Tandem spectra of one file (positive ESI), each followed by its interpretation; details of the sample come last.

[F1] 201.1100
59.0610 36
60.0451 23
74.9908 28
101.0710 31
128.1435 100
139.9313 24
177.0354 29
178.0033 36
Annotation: Unassigned. It comes off at 7.6 min.

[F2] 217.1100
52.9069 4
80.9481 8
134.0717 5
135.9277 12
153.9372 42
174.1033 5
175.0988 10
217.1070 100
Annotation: Precursor loses C2H2O to 175.0988, HNCO to 174.1033. Low-mass fragments fit 174.1033 C10H12N3+, 134.0717 C7H8N3+. It comes off at 7.6 min.

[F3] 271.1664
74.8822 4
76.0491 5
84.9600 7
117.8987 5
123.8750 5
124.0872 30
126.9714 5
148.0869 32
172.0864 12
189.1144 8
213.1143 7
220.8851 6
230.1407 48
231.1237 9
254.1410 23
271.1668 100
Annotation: Precursor loses NH3 to 254.1410. Ion formula probably C14H19N6+. This ion alone may not settle the call. It comes off at 8.3 min.

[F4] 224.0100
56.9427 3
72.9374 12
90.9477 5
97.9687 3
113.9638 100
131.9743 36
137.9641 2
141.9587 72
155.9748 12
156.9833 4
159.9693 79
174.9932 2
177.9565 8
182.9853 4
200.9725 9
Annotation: Likely inorganic or metal-containing ion. It comes off at 8.4 min.

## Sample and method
MS platform: Q Exactive
Method: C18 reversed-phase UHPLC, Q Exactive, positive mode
Run type: blank
Dataset: EMP 500 Metabolomics
Keywords: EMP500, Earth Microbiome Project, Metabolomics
